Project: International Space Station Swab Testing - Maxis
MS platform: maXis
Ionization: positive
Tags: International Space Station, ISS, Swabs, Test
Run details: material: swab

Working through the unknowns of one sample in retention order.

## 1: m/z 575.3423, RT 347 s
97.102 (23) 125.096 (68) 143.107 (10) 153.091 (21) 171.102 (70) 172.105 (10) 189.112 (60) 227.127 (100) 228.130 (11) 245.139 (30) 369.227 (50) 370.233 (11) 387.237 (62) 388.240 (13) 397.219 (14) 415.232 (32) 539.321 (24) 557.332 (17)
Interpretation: Tentative composition C29H51O11+.
Fragment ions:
97.102 C7H13+
125.096 C8H13O+
143.107 C8H15O2+
153.091 C9H13O2+
171.102 C9H15O3+
189.112 C9H17O4+
227.127 C12H19O4+
245.139 C12H21O5+
369.227 C20H33O6+
387.237 C20H35O7+ (C9H16O4 lost)
415.232 C21H35O8+ (C8H16O3 lost)
539.321 C29H47O9+ (2 H2O lost)
557.332 C29H49O10+ (H2O lost)

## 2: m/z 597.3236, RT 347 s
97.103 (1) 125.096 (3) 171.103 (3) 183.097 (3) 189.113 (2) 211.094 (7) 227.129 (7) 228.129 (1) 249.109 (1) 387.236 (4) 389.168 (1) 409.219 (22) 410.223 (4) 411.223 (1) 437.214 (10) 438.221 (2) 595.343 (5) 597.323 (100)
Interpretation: Tentative composition C29H50NaO11+.
Fragment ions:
97.103 C7H13+
171.103 C9H15O3+
189.113 C9H17O4+
211.094 C9H16NaO4+
249.109 C12H18NaO4+
409.219 C20H34NaO7+ (C9H16O4 lost)
437.214 C21H34NaO8+ (C8H16O3 lost)
597.323 C29H50NaO11+ (precursor)

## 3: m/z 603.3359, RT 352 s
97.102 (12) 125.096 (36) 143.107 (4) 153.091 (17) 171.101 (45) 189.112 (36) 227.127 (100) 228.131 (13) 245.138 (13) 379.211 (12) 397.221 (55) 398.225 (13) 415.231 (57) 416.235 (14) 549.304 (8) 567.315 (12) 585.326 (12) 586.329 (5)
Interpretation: Tentative composition C30H51O12+.
Fragment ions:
97.102 C7H13+
125.096 C8H13O+
143.107 C8H15O2+
153.091 C9H13O2+
171.101 C9H15O3+
189.112 C9H17O4+
227.127 C12H19O4+
245.138 C12H21O5+
379.211 C21H31O6+
397.221 C21H33O7+
415.231 C21H35O8+ (C9H16O4 lost)
549.304 C30H45O9+ (3 H2O lost)
567.315 C30H47O10+ (2 H2O lost)
585.326 C30H49O11+ (H2O lost)

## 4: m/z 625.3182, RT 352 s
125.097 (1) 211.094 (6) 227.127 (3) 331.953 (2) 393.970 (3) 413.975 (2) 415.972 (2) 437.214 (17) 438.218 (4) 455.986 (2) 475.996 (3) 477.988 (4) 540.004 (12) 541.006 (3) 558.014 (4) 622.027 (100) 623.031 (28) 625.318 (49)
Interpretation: Tentative composition C30H50NaO12+. This ion alone may not settle the call. Some main peaks are unassigned, so the spectrum may be mixed.

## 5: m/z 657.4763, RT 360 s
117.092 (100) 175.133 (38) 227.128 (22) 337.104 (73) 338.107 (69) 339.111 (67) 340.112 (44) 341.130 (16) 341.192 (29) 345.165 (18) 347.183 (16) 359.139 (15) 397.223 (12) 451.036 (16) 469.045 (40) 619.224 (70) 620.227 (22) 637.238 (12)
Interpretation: Tentative composition C33H69O12+. This scan alone may not settle the call.

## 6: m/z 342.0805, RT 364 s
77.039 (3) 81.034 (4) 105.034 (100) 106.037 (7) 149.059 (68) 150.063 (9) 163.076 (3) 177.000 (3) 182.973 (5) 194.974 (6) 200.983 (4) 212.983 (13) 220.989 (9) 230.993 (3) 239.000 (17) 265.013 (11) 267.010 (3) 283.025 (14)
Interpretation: Probably not a sample metabolite as such: calcium adduct ion, CaC17H19N2OCl+.

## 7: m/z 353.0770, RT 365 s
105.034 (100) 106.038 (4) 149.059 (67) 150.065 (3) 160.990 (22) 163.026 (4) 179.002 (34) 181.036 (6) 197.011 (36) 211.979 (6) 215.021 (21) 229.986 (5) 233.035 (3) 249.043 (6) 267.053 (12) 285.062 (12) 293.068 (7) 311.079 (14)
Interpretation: Likely Diethylene glycol dibenzoate, O=C(OCCOCCOC(=O)c1ccccc1)c1ccccc1 (C18H18O5, [M+K]+). Likely class: Benzene and substituted derivatives.
Fragment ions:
105.034 C7H5O+ benzoyl
149.059 C9H9O2+
Ranked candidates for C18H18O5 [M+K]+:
Diethylene glycol dibenzoate, O=C(OCCOCCOC(=O)c1ccccc1)c1ccccc1 0.87
other 0.13

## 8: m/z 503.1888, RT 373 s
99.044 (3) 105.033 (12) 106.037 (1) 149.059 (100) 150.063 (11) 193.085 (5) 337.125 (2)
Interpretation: Tentative composition C26H31O10+. This scan alone may not settle the call.
Fragment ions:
105.033 C7H5O+
149.059 C9H9O2+
193.085 C11H13O3+
